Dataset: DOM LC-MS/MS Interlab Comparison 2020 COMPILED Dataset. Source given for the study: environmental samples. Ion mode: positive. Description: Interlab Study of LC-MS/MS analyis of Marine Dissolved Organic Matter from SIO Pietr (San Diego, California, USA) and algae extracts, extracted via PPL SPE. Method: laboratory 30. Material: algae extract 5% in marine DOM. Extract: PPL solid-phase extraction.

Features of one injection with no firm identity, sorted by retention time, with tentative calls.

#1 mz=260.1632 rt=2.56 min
Tall, above 50% of base peak:
260.1632 [precursor]
Short, below 15%:
70.0648 [C4H8N+], 84.0439 [C4H6NO+], 86.0958 [C5H12N+], 96.0802 [C6H10N+], 102.0543 [C4H8NO2+], 116.0699 [C5H10NO2+], 149.0954 [C10H13O+], 168.0639, 168.1373 [C10H18NO+ (loss of C6H4O)], 177.0896 [C11H13O2+ (loss of C5H9N)], 182.1167 [C10H16NO2+ (loss of C6H6)], 186.1479, 218.1205, 228.0849, 228.1703, 242.1323, 242.1536
Result: The ion is C16H22NO2+.

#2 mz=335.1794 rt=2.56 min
Tall, above 50% of base peak:
138.0543 [C7H8NO2+]
Medium, 15-50%:
126.0542 [C6H8NO2+], 144.0648 [C6H10NO3+], 168.0645 [C8H10NO3+], 186.0750 [C8H12NO4+], 290.1214 [C12H20NO7+ (loss of C2H7N)], 317.1107, 317.1474
Short, below 15%:
98.0594 [C5H8NO+], 110.0593 [C6H8NO+], 152.0696 [C8H10NO2+], 176.1056 [C11H14NO+], 194.0801, 285.1176, 289.1142, 289.1516, 303.1299, 303.1550
Result: Tentative composition C14H27N2O7+. Class: Organooxygen compounds.

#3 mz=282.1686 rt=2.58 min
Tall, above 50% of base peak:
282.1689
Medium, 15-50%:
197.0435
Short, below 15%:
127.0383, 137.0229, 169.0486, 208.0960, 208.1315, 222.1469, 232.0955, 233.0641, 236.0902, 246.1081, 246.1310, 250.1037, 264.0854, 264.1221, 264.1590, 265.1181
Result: Likely formula C15H23NO4 ([M+H]+, ion C15H24NO4+).
